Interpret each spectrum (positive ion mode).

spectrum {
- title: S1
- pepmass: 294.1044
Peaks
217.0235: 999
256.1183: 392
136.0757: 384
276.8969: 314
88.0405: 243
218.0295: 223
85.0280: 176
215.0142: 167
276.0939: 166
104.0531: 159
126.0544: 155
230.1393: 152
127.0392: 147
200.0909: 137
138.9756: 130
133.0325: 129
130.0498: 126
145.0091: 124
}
Tentative composition C11H20NO6S+. Another ion of the same compound would help confirm this. Much of the strong signal is not assigned to this ion. tR 7.6 min.

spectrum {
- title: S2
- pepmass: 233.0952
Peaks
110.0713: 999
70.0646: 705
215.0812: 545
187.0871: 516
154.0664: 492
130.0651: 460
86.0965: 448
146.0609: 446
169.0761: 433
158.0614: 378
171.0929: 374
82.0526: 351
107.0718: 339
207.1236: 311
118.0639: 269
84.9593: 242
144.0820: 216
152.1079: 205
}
Tentative composition C12H13N2O3+. The call may need more than this one scan. tR 6.9 min.

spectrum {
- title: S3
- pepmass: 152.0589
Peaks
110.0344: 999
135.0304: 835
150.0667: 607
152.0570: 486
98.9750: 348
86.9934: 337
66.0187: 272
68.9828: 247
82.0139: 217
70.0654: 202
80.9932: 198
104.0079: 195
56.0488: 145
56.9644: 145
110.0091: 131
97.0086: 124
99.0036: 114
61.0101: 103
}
Precursor loses NH3 to 135.0304. By mass alone: 135.0304 C5H3N4O+, 70.0654 C4H8N+. tR 7.5 min.

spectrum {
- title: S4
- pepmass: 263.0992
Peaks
263.0966: 999 <C12H15N4OS+ precursor>
232.0784: 145 <C11H12N4S+•>
199.0982: 67 <C11H11N4+>
233.0837: 60
216.1240: 59
222.0709: 58
245.0863: 53 <C12H13N4S+>
86.0962: 42
110.0716: 28 <C5H8N3+>
84.0442: 23 <C4H6NO+>
130.0488: 22
244.1185: 19
72.0810: 18 <C4H10N+>
70.0646: 17 <C4H8N+>
231.0691: 16
200.1265: 16
231.0804: 16
212.1064: 16 <C12H12N4+•>
}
Tentative composition C12H15N4OS+. Likely class: Diazines. Estimated probability 0.89. tR 6.9 min.

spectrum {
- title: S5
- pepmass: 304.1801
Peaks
245.1287: 999 <C14H17N2O2+>
217.1335: 356 <C13H17N2O+>
304.1775: 129 <C15H22N5O2+ precursor>
246.1322: 104
287.1520: 77
218.1375: 46
244.1451: 29
86.0964: 29
201.1229: 26
98.0602: 21
259.1519: 21
203.0815: 19
263.1018: 18
84.9594: 18
200.1081: 18
195.1152: 15
74.0599: 15
136.0615: 15
}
[M+H]+ of C15H21N5O2; a weak lead is N=C(N)NCCCC1NC(=O)C(Cc2ccccc2)NC1=O or something close to it. Likely class: Carboxylic acids and derivatives. Estimated probability 0.52. tR 7.2 min.
Candidates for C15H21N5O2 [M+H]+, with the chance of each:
- N=C(N)NCCCC1NC(=O)C(Cc2ccccc2)NC1=O (0.43)
- not listed (0.57)

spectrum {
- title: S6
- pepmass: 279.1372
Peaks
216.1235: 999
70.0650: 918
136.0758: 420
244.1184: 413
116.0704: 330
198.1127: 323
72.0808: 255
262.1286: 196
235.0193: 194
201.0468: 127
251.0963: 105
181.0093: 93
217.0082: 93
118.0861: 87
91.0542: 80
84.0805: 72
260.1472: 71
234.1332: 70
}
Tentative formulas, best first: C14H19N2O4+ 0.12. By mass alone: 118.0861 C5H12NO2+, 116.0704 C5H10NO2+, 91.0542 C7H7+, 84.0805 C5H10N+, 72.0808 C4H10N+, 70.0650 C4H8N+. tR 6.9 min.

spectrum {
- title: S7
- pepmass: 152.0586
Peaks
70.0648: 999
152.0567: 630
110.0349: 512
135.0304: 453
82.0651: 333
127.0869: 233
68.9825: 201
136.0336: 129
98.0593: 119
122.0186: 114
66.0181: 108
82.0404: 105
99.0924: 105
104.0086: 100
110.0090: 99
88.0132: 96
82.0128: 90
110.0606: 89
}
Tentative composition C5H6N5O+. Much of the strong signal is not assigned to this ion. tR 7.2 min.

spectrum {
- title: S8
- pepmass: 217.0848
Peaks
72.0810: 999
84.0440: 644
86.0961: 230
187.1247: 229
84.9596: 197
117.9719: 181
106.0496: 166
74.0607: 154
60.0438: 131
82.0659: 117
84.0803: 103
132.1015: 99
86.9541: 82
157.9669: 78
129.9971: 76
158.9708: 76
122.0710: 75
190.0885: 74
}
Tentative formulas, best first: C8H13N2O5+ 0.10. By mass alone: 122.0710 C6H8N3+, 86.0961 C5H12N+, 84.0803 C5H10N+, 84.0440 C4H6NO+, 74.0607 C3H8NO+, 72.0810 C4H10N+. tR 7.5 min.

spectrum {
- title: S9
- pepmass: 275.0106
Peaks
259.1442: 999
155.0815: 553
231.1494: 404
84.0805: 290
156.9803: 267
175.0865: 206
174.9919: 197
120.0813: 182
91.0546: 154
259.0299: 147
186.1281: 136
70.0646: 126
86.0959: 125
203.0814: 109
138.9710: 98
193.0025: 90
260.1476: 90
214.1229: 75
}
By mass alone: 70.0646 C4H8N+. tR 7.0 min.

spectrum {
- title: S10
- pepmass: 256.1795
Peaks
195.1130: 999 <C10H15N2O2+>
197.1286: 317 <C10H17N2O2+>
196.1163: 201
254.1613: 119
194.1292: 102 <C10H16N3O+>
256.1769: 54 <C11H22N5O2+ precursor>
167.1184: 52 <C9H15N2O+>
169.1334: 52 <C9H17N2O+>
98.0604: 47 <C5H8NO+>
125.0714: 40
198.1324: 38
70.0651: 35
239.1503: 18
237.1357: 14
84.0809: 14
110.0714: 10
}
Tentative composition C11H22N5O2+. Likely class: Carboxylic acids and derivatives. Estimated probability 0.67. tR 7.8 min.
Candidates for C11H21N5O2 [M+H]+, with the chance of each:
- CC(C)C1NC(=O)C(CCCNC(=N)N)NC1=O (in silico) (0.16)
- not listed (0.84)

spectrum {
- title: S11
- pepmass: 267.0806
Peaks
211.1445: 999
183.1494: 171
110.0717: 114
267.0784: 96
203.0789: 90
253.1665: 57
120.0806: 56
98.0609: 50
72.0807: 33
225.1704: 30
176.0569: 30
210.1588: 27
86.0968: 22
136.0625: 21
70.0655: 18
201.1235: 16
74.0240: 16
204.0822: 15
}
Composition C10H16N2NaO3S+; not identified further. Another ion of the same compound would help confirm this. Much of the strong signal is not assigned to this ion. tR 7.0 min.

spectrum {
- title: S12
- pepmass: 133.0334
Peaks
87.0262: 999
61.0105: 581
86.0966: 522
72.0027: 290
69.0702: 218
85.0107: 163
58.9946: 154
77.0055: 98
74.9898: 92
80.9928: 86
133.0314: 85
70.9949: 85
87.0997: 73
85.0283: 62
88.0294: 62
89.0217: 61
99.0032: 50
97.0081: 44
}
Precursor loses CH2O2 to 87.0262. By mass alone: 85.0283 C4H5O2+, 69.0702 C5H9+. tR 7.7 min.

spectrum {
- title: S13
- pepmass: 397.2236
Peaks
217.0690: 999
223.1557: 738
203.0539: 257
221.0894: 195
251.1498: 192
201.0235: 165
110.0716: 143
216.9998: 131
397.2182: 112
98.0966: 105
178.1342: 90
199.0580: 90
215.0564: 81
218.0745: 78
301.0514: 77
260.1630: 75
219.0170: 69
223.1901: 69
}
By mass alone: 110.0716 C5H8N3+, 98.0966 C6H12N+. tR 7.4 min.

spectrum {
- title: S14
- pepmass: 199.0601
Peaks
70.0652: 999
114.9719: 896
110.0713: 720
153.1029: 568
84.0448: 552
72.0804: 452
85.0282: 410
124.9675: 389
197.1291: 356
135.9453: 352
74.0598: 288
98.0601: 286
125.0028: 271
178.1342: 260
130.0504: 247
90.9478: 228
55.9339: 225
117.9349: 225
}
By mass alone: 130.0504 C5H8NO3+, 85.0282 C4H5O2+. tR 7.6 min.

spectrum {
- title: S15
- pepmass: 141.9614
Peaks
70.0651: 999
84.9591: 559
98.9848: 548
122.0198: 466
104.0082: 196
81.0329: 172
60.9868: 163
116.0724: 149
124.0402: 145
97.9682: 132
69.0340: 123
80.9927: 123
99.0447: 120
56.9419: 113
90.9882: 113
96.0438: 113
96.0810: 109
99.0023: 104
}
No confident match or formula. tR 7.4 min.

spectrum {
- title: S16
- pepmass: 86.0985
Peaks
70.0653: 999 <C4H8N+>
69.0699: 884 <C5H9+>
56.0489: 819 <C3H6N+>
86.0960: 679 <C5H12N+ precursor>
57.0570: 520
71.0728: 126
58.0670: 121
66.9853: 70
72.0427: 67
80.9931: 65
84.0810: 65
68.0494: 58
72.0749: 54
}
Ion C5H12N+, likely [M+H]+ of C5H11N; structure open. Estimated probability 0.83. tR 7.8 min.
Candidates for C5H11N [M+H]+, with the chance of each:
- Piperidine, C1CCNCC1 (0.23)
- Cyclopentylamine, NC1CCCC1 (0.06)
- 3-methylbut-1-en-1-amine, CC(C)C=CN (0.03)
- N-methylbutan-1-imine, CCCC=NC (0.03)
- not listed (0.65)

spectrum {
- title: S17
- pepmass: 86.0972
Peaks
69.0697: 999 <C5H9+>
70.0648: 852 <C4H8N+>
86.0964: 834 <C5H12N+ precursor>
56.0496: 723 <C3H6N+>
57.0567: 500
71.0723: 421
67.0541: 136
72.0017: 116
70.9945: 69
58.0638: 43
84.0804: 27
}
Ion C5H12N+, likely [M+H]+ of C5H11N; structure open. Estimated probability 0.89. tR 7.7 min.
Candidates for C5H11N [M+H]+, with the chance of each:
- pentan-2-imine, CCCC(C)=N (0.06)
- 2-methylbutan-1-imine, CCC(C)C=N (0.06)
- not listed (0.88)

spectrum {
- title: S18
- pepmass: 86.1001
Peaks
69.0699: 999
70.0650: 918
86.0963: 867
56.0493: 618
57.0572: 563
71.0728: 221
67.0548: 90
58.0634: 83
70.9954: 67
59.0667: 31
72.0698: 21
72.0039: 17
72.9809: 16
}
No confident match or formula. tR 7.7 min.

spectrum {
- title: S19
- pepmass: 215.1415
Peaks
70.0650: 999 <C4H8N+>
72.0808: 135 <C4H10N+>
116.0705: 130 <C5H10NO2+>
71.0684: 45
86.0964: 45 <C5H12N+>
215.1393: 21 <C10H19N2O3+ precursor>
127.0869: 13
73.0839: 11
}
[M+H]+ of C10H18N2O3; a weak lead is H-Pro-Val-OH, CC(C)C(NC(=O)C1CCCN1)C(=O)O or something close to it. Likely class: Carboxylic acids and derivatives. Estimated probability 0.52. tR 7.9 min.
Candidates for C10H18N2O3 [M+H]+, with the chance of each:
- H-Pro-Val-OH, CC(C)C(NC(=O)C1CCCN1)C(=O)O (0.52)
- not listed (0.48)

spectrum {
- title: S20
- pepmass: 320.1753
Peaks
261.1234: 999 <C14H17N2O3+>
233.1287: 274 <C13H17N2O2+>
320.1720: 202 <C15H22N5O3+ precursor>
262.1267: 168
303.1449: 78 <C15H19N4O3+>
86.0963: 74 <C5H12N+>
216.1020: 48 <C13H14NO2+>
260.1401: 44 <C14H18N3O2+>
234.1319: 42
98.0601: 25
232.1446: 25
72.0809: 18
203.0526: 17
132.1021: 16
136.0757: 15
275.1503: 15
263.1291: 14
70.0649: 14
}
[M+H]+ of C15H21N5O3; a weak lead is N=C(N)NCCCC1NC(=O)C(Cc2ccc(O)cc2)NC1=O or something close to it. Likely class: Carboxylic acids and derivatives. Estimated probability 0.68. tR 7.9 min.
Candidates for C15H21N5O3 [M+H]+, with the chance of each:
- N=C(N)NCCCC1NC(=O)C(Cc2ccc(O)cc2)NC1=O (0.68)
- not listed (0.32)

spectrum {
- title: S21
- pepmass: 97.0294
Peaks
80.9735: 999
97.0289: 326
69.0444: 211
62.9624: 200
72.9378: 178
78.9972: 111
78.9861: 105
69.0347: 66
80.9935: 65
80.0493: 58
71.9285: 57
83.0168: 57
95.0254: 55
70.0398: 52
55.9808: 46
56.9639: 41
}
Tentative composition C5H5O2+. The call may need more than this one scan. Much of the strong signal is not assigned to this ion. tR 7.4 min.

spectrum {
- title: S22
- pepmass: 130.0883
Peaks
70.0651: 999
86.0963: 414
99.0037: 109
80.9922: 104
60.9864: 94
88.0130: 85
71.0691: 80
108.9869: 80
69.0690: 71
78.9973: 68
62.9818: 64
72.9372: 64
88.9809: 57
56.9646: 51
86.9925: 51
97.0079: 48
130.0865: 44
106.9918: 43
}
Precursor loses CO2 to 86.0963, C2H4O2 to 70.0651. tR 7.3 min.

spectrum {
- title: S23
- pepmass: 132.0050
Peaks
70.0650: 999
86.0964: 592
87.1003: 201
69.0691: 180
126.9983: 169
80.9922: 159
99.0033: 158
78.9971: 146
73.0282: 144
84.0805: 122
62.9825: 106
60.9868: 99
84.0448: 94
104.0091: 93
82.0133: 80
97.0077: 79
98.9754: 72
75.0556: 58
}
Unknown. tR 7.2 min.

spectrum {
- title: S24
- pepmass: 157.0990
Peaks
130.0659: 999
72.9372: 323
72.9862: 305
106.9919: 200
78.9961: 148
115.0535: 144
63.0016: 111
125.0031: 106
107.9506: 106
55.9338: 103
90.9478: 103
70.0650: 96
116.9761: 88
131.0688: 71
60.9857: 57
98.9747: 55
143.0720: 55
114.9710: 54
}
Not annotated. tR 7.6 min.

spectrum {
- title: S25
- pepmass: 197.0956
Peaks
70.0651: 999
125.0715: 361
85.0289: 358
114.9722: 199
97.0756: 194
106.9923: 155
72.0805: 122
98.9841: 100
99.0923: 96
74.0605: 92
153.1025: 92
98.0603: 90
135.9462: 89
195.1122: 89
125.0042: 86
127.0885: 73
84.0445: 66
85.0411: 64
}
By mass alone: 74.0605 C3H8NO+, 72.0805 C4H10N+. tR 6.9 min.

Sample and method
MS platform: maXis
Preparation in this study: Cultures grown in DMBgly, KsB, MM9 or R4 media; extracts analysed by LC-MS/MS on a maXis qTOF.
Sample metadata: medium: MM9; run type: medium control
Study: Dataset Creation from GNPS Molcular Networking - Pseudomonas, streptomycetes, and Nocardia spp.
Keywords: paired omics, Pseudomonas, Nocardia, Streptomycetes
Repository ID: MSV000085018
